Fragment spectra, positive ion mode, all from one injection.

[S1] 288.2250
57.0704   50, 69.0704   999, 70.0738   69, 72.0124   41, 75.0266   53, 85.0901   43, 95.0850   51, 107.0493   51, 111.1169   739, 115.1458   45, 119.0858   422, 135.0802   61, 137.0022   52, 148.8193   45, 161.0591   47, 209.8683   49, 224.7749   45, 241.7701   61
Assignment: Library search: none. No confident formula. Low-mass fragments fit 69.0704 C5H9+. Retention time: 10.4 min.

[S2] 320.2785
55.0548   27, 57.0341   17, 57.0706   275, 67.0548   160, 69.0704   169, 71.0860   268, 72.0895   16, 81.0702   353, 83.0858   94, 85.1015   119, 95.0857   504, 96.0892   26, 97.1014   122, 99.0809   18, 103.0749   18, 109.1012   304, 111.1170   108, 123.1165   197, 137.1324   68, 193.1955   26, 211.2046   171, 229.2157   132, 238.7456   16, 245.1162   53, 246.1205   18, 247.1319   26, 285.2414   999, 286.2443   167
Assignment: Ion C17H38NO4+, likely [M+NH4]+ of C17H34O4; structure open. Likely class: Glycerolipids. Confidence 0.99. Retention time: 10.3 min.
Fragment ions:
- 285.2414 C17H33O3+ (loss of H2O + NH3)
- 229.2157 C14H29O2+ (loss of C3H9NO2)
- 211.2046 C14H27O+
- 137.1324 C10H17+
- 123.1165 C9H15+
- 111.1170 C8H15+
- 109.1012 C8H13+
- 97.1014 C7H13+
- 95.0857 C7H11+
- 85.1015 C6H13+
- 83.0858 C6H11+
- 81.0702 C6H9+
- 71.0860 C5H11+
- 69.0704 C5H9+
- 67.0548 C5H7+
- 57.0706 C4H9+

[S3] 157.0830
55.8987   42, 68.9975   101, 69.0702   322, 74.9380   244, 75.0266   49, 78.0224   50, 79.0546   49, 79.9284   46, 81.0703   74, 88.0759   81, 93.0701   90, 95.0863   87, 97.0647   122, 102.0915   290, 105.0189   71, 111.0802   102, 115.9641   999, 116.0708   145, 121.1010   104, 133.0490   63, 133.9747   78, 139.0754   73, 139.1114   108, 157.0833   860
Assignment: The ion is C6H14NaO3+. This ion alone may not settle the call. Much of the strong signal is not assigned to this ion. Retention time: 10.3 min.

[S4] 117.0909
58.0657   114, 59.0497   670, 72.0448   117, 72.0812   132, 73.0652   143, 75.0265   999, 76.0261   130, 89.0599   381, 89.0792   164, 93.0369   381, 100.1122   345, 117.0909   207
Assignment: The ion is C6H13O2+. A better scan would help confirm this. Much of the strong signal is not assigned to this ion. Retention time: 10.3 min.

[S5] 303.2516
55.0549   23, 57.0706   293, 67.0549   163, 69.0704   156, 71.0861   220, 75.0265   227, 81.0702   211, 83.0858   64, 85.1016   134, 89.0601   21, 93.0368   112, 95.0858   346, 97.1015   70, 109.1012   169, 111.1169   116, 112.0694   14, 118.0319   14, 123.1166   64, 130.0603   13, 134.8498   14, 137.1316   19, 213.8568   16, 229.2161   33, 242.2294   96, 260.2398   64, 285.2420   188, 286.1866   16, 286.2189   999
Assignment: The ion is C17H35O4+. Likely class: Glycerolipids. Confidence 1.00. Retention time: 10.3 min.
Fragment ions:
- 285.2420 C17H33O3+ (loss of H2O)
- 123.1166 C9H15+
- 111.1169 C8H15+
- 109.1012 C8H13+
- 97.1015 C7H13+
- 95.0858 C7H11+
- 85.1016 C6H13+
- 83.0858 C6H11+
- 81.0702 C6H9+
- 71.0861 C5H11+
- 69.0704 C5H9+
- 67.0549 C5H7+
- 57.0706 C4H9+

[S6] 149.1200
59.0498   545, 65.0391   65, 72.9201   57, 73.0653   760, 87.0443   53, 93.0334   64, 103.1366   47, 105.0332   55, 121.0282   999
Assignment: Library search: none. No confident formula. Retention time: 10.4 min.

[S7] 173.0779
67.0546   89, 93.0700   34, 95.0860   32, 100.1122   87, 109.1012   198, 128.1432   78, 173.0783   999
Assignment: The ion is C6H14NaO4+. This ion alone may not settle the call. Retention time: 10.4 min.

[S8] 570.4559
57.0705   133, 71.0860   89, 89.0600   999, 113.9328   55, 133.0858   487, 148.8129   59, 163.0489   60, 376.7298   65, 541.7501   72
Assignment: [M+NH4]+ of C29H60O9; a weak lead is CCCCCCCCCCCCCOCCOCCOCCOCCOCCOCCOCCOCCO or something close to it. Likely class: Organooxygen compounds. Confidence 0.52. Retention time: 10.3 min.
Fragment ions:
- 133.0858 C6H13O3+
- 89.0600 C4H9O2+
- 71.0860 C5H11+
- 57.0705 C4H9+
Chance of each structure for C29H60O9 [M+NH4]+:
- 0.52 CCCCCCCCCCCCCOCCOCCOCCOCCOCCOCCOCCOCCO
- 0.05 CC(C)CCCCCCCCCCOCCOCCOCCOCCOCCOCCOCCOCCO
- 0.04 CCCCCCCCCCCC(C)OCCOCCOCCOCCOCCOCCOCCOCCO
- 0.39 something else

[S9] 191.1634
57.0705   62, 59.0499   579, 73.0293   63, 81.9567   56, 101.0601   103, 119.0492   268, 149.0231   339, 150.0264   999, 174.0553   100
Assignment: Ion formula probably C10H23O3+. Much of the strong signal is not assigned to this ion. Retention time: 10.4 min.

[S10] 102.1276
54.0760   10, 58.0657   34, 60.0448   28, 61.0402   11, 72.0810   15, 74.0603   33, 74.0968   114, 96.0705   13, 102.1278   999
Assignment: Likely Triethylamine, CCN(CC)CC (C6H15N, [M+H]+). Likely class: Organonitrogen compounds. Confidence 0.80. Retention time: 10.6 min.
Fragment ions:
- 102.1278 C6H16N+ precursor
- 74.0968 C4H12N+ (loss of C2H4)
- 72.0810 C4H10N+ (loss of C2H6)
- 58.0657 C3H8N+ (loss of C3H8)
Chance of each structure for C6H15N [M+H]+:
- 0.80 Triethylamine, CCN(CC)CC
- 0.20 something else

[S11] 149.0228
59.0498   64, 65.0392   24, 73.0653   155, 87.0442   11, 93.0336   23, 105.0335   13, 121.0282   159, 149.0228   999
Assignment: The ion is C8H5O3+. May be an in-source fragment. Retention time: 10.5 min.

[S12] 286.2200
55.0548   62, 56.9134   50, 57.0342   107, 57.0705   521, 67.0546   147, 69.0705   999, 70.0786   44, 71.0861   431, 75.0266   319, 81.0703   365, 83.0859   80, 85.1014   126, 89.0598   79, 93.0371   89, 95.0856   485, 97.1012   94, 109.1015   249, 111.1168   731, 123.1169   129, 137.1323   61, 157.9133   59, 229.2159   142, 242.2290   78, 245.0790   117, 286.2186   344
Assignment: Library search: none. Candidate ion formulas, none certain: C16H32NOS+ (score 0.40, explains 86%). Low-mass fragments fit 137.1323 C10H17+, 123.1169 C9H15+, 111.1168 C8H15+, 109.1015 C8H13+, 97.1012 C7H13+, 95.0856 C7H11+, 85.1014 C6H13+, 83.0859 C6H11+, 81.0703 C6H9+, 71.0861 C5H11+, 69.0705 C5H9+, 67.0546 C5H7+, 57.0705 C4H9+, 57.0342 C3H5O+, 55.0548 C4H7+. Retention time: 10.4 min.

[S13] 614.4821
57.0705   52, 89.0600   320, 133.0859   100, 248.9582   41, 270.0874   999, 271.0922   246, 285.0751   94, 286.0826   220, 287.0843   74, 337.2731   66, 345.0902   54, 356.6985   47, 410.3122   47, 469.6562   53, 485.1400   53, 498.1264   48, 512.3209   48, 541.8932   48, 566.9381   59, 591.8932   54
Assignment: Ion formula probably C31H68NO10+. Retention time: 10.3 min.

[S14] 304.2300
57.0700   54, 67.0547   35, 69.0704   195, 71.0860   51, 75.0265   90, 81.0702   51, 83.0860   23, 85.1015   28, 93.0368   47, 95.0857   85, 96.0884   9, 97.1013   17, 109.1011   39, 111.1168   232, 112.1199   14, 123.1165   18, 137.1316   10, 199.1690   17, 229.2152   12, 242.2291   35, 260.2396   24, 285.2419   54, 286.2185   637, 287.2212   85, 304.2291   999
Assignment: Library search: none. Candidate ion formulas, none certain: C16H34NO2S+ (score 0.23, explains 86%). Low-mass fragments fit 111.1168 C8H15+, 95.0857 C7H11+, 81.0702 C6H9+, 71.0860 C5H11+, 69.0704 C5H9+, 67.0547 C5H7+, 57.0700 C4H9+. Retention time: 10.5 min.

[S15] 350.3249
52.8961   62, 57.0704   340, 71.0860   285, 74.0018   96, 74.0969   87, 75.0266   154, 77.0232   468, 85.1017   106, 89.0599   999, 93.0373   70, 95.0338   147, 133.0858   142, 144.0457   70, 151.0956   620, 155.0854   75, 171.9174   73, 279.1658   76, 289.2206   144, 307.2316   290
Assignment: [M+NH4]+ of C19H40O4; a weak lead is 2-[2-(2-tridecoxyethoxy)ethoxy]ethanol, CCCCCCCCCCCCCOCCOCCOCCO or something close to it. Confidence 0.67. Retention time: 10.5 min.
Fragment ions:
- 151.0956 C6H15O4+
- 95.0338 C2H7O4+
- 85.1017 C6H13+
- 77.0232 C2H5O3+
- 71.0860 C5H11+
- 57.0704 C4H9+
Chance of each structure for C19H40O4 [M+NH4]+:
- 0.67 2-[2-(2-tridecoxyethoxy)ethoxy]ethanol, CCCCCCCCCCCCCOCCOCCOCCO
- 0.04 2-[2-[2-(11-methyldodecoxy)ethoxy]ethoxy]ethanol, CC(C)CCCCCCCCCCOCCOCCOCCO
- 0.29 something else

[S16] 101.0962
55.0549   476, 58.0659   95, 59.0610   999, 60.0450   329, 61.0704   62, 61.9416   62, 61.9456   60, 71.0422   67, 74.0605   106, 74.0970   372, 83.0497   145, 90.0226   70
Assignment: Ion formula probably C6H13O+. Much of the strong signal is not assigned to this ion. Retention time: 10.3 min.

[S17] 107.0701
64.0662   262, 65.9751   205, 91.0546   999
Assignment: Ion formula probably C4H11O3+. Much of the strong signal is not assigned to this ion. Retention time: 10.4 min.

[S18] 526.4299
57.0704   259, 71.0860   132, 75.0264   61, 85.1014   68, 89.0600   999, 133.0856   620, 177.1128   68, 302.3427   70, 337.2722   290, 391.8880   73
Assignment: [M+NH4]+ of C27H56O8; a weak lead is CCCCCCCCCCCCCOCCOCCOCCOCCOCCOCCOCCO or something close to it. Confidence 0.68. Retention time: 10.3 min.
Fragment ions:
- 85.1014 C6H13+
- 71.0860 C5H11+
- 57.0704 C4H9+
Chance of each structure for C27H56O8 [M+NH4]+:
- 0.68 CCCCCCCCCCCCCOCCOCCOCCOCCOCCOCCOCCO
- 0.04 CC(C)CCCCCCCCCCOCCOCCOCCOCCOCCOCCOCCO
- 0.28 something else

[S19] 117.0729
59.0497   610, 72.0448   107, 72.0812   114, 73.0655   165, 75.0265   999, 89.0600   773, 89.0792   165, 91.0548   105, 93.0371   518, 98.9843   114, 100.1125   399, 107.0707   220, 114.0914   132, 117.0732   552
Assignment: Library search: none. No confident formula. Mass differences fit CO to 89.0792, C3H6 to 75.0265. Retention time: 10.3 min.

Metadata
Listed for the study as a whole: Bacteria, Fungi
Instrument: Q Exactive Plus
Setting: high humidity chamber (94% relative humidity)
Material: building material coupon swab
Data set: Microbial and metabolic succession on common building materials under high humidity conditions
